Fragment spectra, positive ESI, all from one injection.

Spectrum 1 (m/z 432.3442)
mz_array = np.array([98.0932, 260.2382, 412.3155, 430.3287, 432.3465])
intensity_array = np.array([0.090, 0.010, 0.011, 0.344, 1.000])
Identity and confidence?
Best ion formula, uncertain: C27H46NO3+. This scan alone may not settle the call. Elutes at 10.3 min.

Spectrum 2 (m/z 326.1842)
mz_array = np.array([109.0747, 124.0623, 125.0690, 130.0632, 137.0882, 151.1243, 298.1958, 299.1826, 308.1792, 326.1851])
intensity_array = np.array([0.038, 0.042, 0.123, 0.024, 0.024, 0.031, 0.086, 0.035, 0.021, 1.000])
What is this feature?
Best ion formula, uncertain: C19H24N3O2+. This scan alone may not settle the call. Elutes at 10.4 min.
Peaks: 109.0747 = C6H9N2+; 125.0690 = C6H9N2O+; 130.0632 = C9H8N+; 326.1851 = C19H24N3O2+ (precursor)

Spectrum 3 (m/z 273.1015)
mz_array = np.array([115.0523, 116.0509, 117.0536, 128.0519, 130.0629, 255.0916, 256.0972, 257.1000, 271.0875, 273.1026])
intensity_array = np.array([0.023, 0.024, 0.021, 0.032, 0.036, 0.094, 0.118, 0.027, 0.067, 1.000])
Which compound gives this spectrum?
Losses from the precursor: H2O to 255.0916. By mass alone: 117.0536 C5H9O3+. Tentative formulas, best first: C10H17N4O3S+ (85% of fragment height). Elutes at 10.5 min.

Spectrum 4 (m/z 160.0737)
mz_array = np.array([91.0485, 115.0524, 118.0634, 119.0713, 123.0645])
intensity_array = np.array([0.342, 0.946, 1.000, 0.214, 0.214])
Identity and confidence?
C10H10NO+; most likely C10H9NO as [M+H]+. No structure assigned. This scan alone may not settle the call. Elutes at 10.5 min.
Peaks: 115.0524 = C9H7+; 118.0634 = C8H8N+

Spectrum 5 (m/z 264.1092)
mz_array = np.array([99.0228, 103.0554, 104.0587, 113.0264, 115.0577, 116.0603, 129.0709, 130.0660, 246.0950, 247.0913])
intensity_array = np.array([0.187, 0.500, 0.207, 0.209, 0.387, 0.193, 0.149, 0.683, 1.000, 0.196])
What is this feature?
Tentative formulas, best first: C11H22NO2S2+ (69% of fragment height). Elutes at 10.6 min.

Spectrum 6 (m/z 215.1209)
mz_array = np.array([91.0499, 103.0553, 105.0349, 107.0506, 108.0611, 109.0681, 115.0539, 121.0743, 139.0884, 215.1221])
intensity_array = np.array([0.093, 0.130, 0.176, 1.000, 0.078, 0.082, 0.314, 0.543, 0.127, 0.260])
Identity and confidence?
Tentative formulas, best first: C10H19N2OS+ (61% of fragment height). Elutes at 10.7 min.

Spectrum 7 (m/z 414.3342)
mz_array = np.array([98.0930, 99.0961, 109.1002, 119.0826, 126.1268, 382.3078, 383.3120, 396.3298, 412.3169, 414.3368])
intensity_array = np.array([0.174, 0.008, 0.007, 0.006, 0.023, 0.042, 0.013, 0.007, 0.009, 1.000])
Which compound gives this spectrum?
C27H44NO2+; most likely C27H43NO2 as [M+H]+. No structure assigned. Elutes at 10.8 min.

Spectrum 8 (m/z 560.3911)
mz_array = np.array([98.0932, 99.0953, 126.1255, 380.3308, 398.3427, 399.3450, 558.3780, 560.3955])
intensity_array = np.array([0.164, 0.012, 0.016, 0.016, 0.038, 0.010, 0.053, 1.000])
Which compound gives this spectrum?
Best ion formula, uncertain: C33H54NO6+. Elutes at 10.9 min.

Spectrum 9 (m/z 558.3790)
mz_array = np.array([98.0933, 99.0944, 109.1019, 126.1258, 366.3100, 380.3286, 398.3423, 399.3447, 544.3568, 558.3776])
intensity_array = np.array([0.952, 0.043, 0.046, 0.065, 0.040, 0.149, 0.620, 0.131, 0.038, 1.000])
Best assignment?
C33H52NO6+; most likely C33H51NO6 as [M+H]+. No structure assigned. Elutes at 11.0 min.

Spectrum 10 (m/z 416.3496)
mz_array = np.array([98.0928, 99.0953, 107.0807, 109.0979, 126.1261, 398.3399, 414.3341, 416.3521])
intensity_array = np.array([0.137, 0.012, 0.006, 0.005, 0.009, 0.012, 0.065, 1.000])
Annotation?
The ion is C27H46NO2+. Elutes at 11.0 min.

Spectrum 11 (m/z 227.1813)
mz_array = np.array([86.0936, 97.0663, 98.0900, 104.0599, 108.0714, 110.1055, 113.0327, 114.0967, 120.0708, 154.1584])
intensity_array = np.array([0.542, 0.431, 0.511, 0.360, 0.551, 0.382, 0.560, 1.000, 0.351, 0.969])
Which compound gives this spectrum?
Possibly a dimer of the ion at 114.0967. Elutes at 11.0 min.

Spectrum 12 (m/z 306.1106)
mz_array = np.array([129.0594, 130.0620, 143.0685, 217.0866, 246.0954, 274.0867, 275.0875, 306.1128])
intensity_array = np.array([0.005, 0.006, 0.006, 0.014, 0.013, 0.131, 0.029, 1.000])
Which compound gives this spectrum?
Best ion formula, uncertain: C19H16NO3+. Elutes at 11.0 min.
Peaks: 217.0866 = C13H13O3+; 274.0867 = C18H12NO2+; 306.1128 = C19H16NO3+ (precursor)

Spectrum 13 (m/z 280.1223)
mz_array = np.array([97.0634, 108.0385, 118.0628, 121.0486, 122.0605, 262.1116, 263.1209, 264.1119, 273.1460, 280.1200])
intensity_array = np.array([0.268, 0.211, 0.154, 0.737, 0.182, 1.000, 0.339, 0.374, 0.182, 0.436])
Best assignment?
C12H18N5OS+; most likely C12H17N5OS as [M+H]+. No structure assigned. This scan alone may not settle the call. Elutes at 11.1 min.
Peaks: 97.0634 = C6H9O+; 118.0628 = C8H8N+; 121.0486 = C5H5N4+; 122.0605 = C7H8NO+; 262.1116 = C12H16N5S+; 280.1200 = C12H18N5OS+ (precursor)

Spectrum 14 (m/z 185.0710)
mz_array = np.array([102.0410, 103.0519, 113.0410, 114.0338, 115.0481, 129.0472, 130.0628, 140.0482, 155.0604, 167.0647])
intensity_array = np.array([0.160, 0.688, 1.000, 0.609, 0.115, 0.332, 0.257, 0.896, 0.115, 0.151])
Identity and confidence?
Losses from the precursor: CH2O to 155.0604, CH3NO to 140.0482. Elutes at 11.2 min.

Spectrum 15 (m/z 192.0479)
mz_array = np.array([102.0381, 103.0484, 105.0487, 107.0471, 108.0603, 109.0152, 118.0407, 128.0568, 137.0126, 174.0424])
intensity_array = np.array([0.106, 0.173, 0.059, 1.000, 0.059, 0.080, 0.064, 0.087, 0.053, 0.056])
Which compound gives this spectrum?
Tentative formulas, best first: C10H10NOS+ (40% of fragment height). Elutes at 11.2 min.

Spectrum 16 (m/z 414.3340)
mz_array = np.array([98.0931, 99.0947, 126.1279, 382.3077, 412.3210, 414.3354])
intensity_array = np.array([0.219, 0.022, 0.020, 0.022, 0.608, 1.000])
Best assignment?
The ion is C27H44NO2+. Elutes at 11.2 min.

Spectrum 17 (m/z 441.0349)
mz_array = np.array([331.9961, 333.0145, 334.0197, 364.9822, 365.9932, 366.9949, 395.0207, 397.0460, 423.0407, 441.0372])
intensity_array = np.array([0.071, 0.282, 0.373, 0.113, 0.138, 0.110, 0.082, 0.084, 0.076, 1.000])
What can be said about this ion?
Losses from the precursor: CO2 to 397.0460. Tentative formulas, best first: C15H13N4O10S+ (84% of fragment height). The first would be C15H12N4O10S as [M+H]+. If C15H13N4O10S+: assigned ions: 397.0460 C14H13N4O8S+, 366.9949 C12H7N4O8S+, 365.9932 C14H8NO9S+. Elutes at 11.3 min.

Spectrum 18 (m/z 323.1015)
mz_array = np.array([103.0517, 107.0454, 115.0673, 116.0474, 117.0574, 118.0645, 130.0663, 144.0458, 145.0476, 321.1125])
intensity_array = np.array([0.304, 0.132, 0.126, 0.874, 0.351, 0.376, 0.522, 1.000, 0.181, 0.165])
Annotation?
Best ion formula, uncertain: C18H15N2O4+. Elutes at 11.4 min.
Peaks: 107.0454 = C2H7N2O3+; 116.0474 = C8H6N+; 118.0645 = C8H8N+; 130.0663 = C9H8N+

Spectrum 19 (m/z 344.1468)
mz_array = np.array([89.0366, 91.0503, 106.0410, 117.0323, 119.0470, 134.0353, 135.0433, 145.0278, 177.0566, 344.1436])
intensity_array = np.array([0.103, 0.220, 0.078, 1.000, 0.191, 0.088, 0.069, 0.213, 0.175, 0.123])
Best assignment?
Tentatively n-feruloyl-3-methoxytyramine, COc1cc(C=CC(=O)NCCc2ccc(O)c(OC)c2)ccc1O (C19H21NO5, [M+H]+). Elutes at 11.5 min.
Ranked candidates for C19H21NO5 [M+H]+: n-feruloyl-3-methoxytyramine, COc1cc(C=CC(=O)NCCc2ccc(O)c(OC)c2)ccc1O 62%; none of these 38%
Peaks: 89.0366 = C7H5+; 117.0323 = C8H5O+; 119.0470 = C8H7O+; 135.0433 = C8H7O2+; 145.0278 = C9H5O2+; 344.1436 = C19H22NO5+ (precursor)

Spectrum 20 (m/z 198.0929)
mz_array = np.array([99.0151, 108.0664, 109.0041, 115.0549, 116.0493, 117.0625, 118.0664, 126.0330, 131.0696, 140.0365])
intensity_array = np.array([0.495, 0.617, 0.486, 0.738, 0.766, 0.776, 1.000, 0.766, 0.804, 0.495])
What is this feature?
No annotation. Elutes at 11.6 min.

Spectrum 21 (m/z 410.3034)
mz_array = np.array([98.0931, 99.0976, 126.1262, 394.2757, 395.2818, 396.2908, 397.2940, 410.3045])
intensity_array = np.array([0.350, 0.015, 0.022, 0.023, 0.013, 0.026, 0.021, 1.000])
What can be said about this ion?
The ion is C27H40NO2+. Elutes at 11.7 min.

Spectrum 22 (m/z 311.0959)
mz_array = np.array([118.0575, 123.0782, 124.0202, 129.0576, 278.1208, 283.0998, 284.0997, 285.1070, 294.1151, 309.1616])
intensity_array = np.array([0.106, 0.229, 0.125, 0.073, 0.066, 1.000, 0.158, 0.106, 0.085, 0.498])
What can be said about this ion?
C16H15N4OS+; most likely C16H14N4OS as [M+H]+. No structure assigned. This scan alone may not settle the call. Elutes at 11.8 min.
Peaks: 124.0202 = C6H6NS+; 283.0998 = C15H15N4S+

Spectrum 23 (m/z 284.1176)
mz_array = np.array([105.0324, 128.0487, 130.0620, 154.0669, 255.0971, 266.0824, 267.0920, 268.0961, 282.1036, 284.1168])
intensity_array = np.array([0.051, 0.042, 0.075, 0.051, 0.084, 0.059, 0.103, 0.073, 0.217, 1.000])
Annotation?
Best ion formula, uncertain: C19H14N3+. This scan alone may not settle the call. Elutes at 11.8 min.

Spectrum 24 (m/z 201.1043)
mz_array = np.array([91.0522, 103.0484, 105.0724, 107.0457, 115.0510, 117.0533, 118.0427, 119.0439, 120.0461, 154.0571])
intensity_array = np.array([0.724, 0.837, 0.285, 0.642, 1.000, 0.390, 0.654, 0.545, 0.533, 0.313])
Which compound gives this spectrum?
Unknown. Elutes at 11.9 min.

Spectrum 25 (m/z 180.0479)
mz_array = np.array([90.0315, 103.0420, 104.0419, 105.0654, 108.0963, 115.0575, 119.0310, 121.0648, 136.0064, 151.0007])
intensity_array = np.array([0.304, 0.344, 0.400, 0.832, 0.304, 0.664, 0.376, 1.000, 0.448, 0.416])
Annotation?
Best ion formula, uncertain: C9H10NOS+. Much of the strong signal is not assigned to this ion. Elutes at 11.9 min.

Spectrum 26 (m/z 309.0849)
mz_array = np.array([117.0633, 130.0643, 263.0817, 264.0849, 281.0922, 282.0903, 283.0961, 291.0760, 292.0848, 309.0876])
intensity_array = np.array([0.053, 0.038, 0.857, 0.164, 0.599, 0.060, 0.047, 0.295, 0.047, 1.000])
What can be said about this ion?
Likely Flazin, O=C(O)c1cc2c([nH]c3ccccc32)c(-c2ccc(CO)o2)n1 (C17H12N2O4, [M+H]+). Elutes at 11.9 min.
Ranked candidates for C17H12N2O4 [M+H]+: Flazin, O=C(O)c1cc2c([nH]c3ccccc32)c(-c2ccc(CO)o2)n1 72%; none of these 28%
Peaks: 130.0643 = C9H8N+; 263.0817 = C16H11N2O2+; 281.0922 = C16H13N2O3+; 291.0760 = C17H11N2O3+; 309.0876 = C17H13N2O4+ (precursor)

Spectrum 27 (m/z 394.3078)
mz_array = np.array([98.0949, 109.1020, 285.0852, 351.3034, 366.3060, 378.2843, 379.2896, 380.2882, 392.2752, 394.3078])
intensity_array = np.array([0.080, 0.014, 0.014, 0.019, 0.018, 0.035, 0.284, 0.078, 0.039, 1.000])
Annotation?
Best ion formula, uncertain: C27H40NO+. This scan alone may not settle the call. Elutes at 12.0 min.
Ranked candidates for C27H39NO [M+H]+: CC1CCC2C(C)C3C(CC4C5CCC6=CC(=O)C=CC6(C)C5CCC43C)N2C1 (in silico) 11%; none of these 89%
Peaks: 98.0949 = C6H12N+; 109.1020 = C8H13+; 351.3034 = C26H39+; 394.3078 = C27H40NO+ (precursor)

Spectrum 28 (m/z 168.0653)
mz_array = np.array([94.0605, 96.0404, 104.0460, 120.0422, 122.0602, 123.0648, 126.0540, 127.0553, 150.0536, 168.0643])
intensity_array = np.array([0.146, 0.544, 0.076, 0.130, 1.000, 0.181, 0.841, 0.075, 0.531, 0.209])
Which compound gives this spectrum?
Best ion formula, uncertain: C8H10NO3+. Elutes at 12.0 min.
Peaks: 120.0422 = C7H6NO+; 122.0602 = C7H8NO+; 126.0540 = C6H8NO2+; 150.0536 = C8H8NO2+; 168.0643 = C8H10NO3+ (precursor)

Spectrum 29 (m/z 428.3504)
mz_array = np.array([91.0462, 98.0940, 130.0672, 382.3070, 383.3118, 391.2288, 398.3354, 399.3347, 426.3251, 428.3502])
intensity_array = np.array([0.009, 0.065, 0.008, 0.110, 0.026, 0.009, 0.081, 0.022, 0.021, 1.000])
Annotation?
Losses from the precursor: CH2O to 398.3354, C2H6O to 382.3070. Elutes at 12.0 min.

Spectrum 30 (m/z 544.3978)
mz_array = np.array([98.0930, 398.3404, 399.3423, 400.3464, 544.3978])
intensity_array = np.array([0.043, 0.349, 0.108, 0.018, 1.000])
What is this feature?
Best ion formula, uncertain: C33H54NO5+. Elutes at 12.0 min.
Ranked candidates for C33H53NO5 [M+H]+: CC1CCC2C(C)C3CCC4C(CC5C4CC(O)C4CC(OC(=O)CCCCC(=O)O)CCC45C)C3CN2C1 (in silico) 11%; CC1CCC2C(C)C3C(CC4C5CC=C6CC(OC7OC(C)C(O)C(O)C7O)CCC6(C)C5CCC43C)N2C1 (in silico) 3%; none of these 86%
Peaks: 398.3404 = C27H44NO+; 544.3978 = C33H54NO5+ (precursor)

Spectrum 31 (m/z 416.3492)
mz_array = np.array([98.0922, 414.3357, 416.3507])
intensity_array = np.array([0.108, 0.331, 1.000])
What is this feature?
The ion is C27H46NO2+. Elutes at 12.1 min.

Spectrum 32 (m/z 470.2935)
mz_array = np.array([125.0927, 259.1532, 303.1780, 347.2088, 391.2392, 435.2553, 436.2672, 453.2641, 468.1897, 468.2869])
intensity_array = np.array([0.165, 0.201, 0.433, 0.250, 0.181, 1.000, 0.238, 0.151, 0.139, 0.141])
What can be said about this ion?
Losses from the precursor: NH3 to 453.2641, H2O + NH3 to 435.2553. Elutes at 12.2 min.

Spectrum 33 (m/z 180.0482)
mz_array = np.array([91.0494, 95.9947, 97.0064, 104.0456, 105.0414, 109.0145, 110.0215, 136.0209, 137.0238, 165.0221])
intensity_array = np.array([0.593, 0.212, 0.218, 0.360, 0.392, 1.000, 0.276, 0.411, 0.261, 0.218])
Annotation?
Unassigned. Elutes at 12.3 min.

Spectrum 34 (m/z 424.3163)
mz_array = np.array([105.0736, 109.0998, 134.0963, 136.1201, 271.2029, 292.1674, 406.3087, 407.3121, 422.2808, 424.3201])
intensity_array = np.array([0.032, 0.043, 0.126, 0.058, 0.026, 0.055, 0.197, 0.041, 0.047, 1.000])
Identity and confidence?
Best ion formula, uncertain: C23H42N3O4+. This spectrum alone may not be enough to confirm it. Elutes at 12.4 min.
Peaks: 109.0998 = C8H13+; 134.0963 = C9H12N+; 271.2029 = C14H27N2O3+; 406.3087 = C23H40N3O3+

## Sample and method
Organism or sample type: Bacteria (unidentified marine isolate)
Acquired on: micrOTOF-Q II
Sample: method: C18 reverse phase, ESI positive, micrOTOF-Q II; insecticidal activity class: C; medium: A1 liquid medium; material: bacterial culture extract; extract: ethyl acetate
Title: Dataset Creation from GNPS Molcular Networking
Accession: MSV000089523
